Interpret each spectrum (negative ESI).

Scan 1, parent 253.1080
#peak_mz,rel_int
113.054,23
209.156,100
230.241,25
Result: Best ion formula, uncertain: C13H17O5-. Another ion of the same compound would help confirm this. The spectrum may be mixed. RT 1657 s. Energy setting: 30.

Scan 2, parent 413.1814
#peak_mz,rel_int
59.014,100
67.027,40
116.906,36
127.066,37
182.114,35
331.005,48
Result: Best ion formula, uncertain: C20H29O9-. Another ion of the same compound would help confirm this. Some main peaks are unassigned, so the spectrum may be mixed. The spectrum may be mixed. RT 1657 s. Energy setting: 30.

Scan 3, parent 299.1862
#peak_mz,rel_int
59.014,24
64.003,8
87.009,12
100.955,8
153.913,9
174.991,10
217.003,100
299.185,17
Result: Ion formula C16H27O5-; adduct and structure open. Another ion of the same compound would help confirm this. Some main peaks are unassigned, so the spectrum may be mixed. The spectrum may be mixed. RT 1657 s. Energy setting: 30.

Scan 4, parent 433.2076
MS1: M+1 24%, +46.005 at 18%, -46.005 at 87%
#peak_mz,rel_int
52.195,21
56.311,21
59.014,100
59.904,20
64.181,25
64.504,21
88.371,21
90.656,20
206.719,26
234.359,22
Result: Best ion formula, uncertain: C20H33O10-. A better scan would help confirm this. Some main peaks are unassigned, so the spectrum may be mixed. RT 1657 s. Energy setting: 30.

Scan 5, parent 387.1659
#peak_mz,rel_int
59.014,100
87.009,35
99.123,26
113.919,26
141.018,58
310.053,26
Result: Best ion formula, uncertain: C18H27O9-. A better scan would help confirm this. The spectrum may be mixed. RT 1658 s. Energy setting: 30.

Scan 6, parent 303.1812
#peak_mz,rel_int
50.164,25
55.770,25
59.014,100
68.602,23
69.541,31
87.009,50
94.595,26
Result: Best ion formula, uncertain: C15H27O6-. The spectrum may be mixed. RT 1658 s. Energy setting: 30.
Assigned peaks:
- 87.009: C3H3O3-
- 59.014: C2H3O2-

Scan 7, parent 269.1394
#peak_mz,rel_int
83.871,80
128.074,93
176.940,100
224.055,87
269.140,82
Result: Ion formula C14H21O5-; adduct and structure open. A better scan would help confirm this. The spectrum may be mixed. RT 1658 s. Energy setting: 30.

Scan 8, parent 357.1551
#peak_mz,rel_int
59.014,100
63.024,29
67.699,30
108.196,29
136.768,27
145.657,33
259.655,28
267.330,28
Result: Best ion formula, uncertain: C17H25O8-. Some main peaks are unassigned, so the spectrum may be mixed. The spectrum may be mixed. RT 1658 s. Energy setting: 30.

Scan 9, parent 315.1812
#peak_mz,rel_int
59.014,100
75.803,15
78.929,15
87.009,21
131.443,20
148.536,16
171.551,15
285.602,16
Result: Ion formula C16H27O6-; adduct and structure open. The spectrum may be mixed. RT 1658 s. Energy setting: 30.
Assigned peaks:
- 87.009: C3H3O3-
- 59.014: C2H3O2-

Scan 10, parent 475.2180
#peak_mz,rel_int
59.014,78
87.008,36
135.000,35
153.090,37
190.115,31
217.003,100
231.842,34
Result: Best ion formula, uncertain: C22H35O11-. Another ion of the same compound would help confirm this. Some main peaks are unassigned, so the spectrum may be mixed. The spectrum may be mixed. RT 1658 s. Energy setting: 30.

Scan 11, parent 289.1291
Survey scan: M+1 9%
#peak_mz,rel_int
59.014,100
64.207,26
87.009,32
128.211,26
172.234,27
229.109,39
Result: Ion formula C13H21O7-; adduct and structure open. RT 1658 s. Energy setting: 30.
Assigned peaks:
- 229.109: C11H17O5- loss of C2H4O2
- 87.009: C3H3O3-
- 59.014: C2H3O2-

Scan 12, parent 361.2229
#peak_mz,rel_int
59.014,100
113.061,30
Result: Ion formula C18H33O7-; adduct and structure open. The spectrum may be mixed. RT 1659 s. Energy setting: 30.
Assigned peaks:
- 113.061: C6H9O2-
- 59.014: C2H3O2-

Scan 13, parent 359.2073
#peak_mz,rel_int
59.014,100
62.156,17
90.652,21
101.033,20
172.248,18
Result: Ion formula C18H31O7-; adduct and structure open. A better scan would help confirm this. The spectrum may be mixed. RT 1659 s. Energy setting: 30.
Assigned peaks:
- 59.014: C2H3O2-

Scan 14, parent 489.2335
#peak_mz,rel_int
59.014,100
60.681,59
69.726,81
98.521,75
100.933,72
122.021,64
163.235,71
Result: Best ion formula, uncertain: C23H37O11-. Another ion of the same compound would help confirm this. Some main peaks are unassigned, so the spectrum may be mixed. The spectrum may be mixed. RT 1659 s. Energy setting: 30.

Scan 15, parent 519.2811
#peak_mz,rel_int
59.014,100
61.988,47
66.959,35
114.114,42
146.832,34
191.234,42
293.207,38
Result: Best ion formula, uncertain: C25H43O11-. Another ion of the same compound would help confirm this. Some main peaks are unassigned, so the spectrum may be mixed. The spectrum may be mixed. RT 1659 s. Energy setting: 30.

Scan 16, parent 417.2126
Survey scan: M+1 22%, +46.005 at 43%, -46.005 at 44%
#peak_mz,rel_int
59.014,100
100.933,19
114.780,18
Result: Ion formula C20H33O9-; adduct and structure open. A better scan would help confirm this. RT 1660 s. Energy setting: 30.
Assigned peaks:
- 59.014: C2H3O2-

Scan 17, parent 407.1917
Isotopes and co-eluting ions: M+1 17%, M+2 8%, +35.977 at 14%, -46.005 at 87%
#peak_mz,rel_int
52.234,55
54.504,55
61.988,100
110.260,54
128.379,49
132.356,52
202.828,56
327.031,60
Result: Best ion formula, uncertain: C18H31O10-. A better scan would help confirm this. Some main peaks are unassigned, so the spectrum may be mixed. RT 1660 s. Energy setting: 30.

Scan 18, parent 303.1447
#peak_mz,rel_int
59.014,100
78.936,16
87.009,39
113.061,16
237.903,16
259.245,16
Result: Best ion formula, uncertain: C14H23O7-. The spectrum may be mixed. RT 1660 s. Energy setting: 30.
Assigned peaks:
- 113.061: C6H9O2-
- 87.009: C3H3O3-
- 59.014: C2H3O2-

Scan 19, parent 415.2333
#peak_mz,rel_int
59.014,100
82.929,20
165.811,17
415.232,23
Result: Best ion formula, uncertain: C21H35O8-. The spectrum may be mixed. RT 1660 s. Energy setting: 30.
Assigned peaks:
- 415.232: C21H35O8- (precursor)
- 59.014: C2H3O2-

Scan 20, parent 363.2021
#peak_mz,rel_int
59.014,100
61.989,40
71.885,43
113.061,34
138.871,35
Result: Best ion formula, uncertain: C17H31O8-. The spectrum may be mixed. RT 1660 s. Energy setting: 30.
Assigned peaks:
- 113.061: C6H9O2-
- 59.014: C2H3O2-

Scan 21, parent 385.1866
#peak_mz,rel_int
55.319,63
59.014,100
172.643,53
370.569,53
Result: Ion formula C19H29O8-; adduct and structure open. A better scan would help confirm this. Some main peaks are unassigned, so the spectrum may be mixed. The spectrum may be mixed. RT 1660 s. Energy setting: 30.

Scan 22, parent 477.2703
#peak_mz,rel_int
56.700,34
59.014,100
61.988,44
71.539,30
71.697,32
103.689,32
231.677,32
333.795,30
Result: Best ion formula, uncertain: C23H41O10-. Another ion of the same compound would help confirm this. Some main peaks are unassigned, so the spectrum may be mixed. The spectrum may be mixed. RT 1660 s. Energy setting: 30.

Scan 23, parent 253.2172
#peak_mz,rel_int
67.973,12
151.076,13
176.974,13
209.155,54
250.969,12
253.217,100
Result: Likely formula C16H30O2 ([M-H]-, ion C16H29O2-). The spectrum may be mixed. RT 1661 s. Energy setting: 30.
Assigned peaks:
- 253.217: C16H29O2- (precursor)
- 209.155: C13H21O2- loss of C3H8

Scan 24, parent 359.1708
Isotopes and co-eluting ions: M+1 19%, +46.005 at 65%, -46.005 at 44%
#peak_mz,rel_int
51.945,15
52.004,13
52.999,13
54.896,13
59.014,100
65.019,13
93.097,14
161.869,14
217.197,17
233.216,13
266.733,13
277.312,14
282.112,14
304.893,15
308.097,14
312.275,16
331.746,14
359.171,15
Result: Best ion formula, uncertain: C17H27O8-. Some main peaks are unassigned, so the spectrum may be mixed. RT 1661 s. Energy setting: 30.

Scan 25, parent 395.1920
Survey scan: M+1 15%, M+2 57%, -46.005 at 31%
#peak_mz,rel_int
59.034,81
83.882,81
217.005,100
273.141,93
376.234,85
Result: Best ion formula, uncertain: C17H31O10-. Another ion of the same compound would help confirm this. Some main peaks are unassigned, so the spectrum may be mixed. RT 1661 s. Energy setting: 30.

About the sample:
Sample origin: Caenorhabditis elegans
MS platform: Thermo Orbitrap ID-X Tribrid
Study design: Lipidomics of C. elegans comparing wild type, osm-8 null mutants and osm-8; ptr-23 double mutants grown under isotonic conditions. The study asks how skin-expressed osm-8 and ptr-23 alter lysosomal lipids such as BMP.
Run details: material: whole worms (day 1 adults); method: negative mode lipidomics, C18; time: day 1 adult; genotype: osm-8(dr170) mutant; medium: NGM plates with OP50, 51 mM NaCl
Project: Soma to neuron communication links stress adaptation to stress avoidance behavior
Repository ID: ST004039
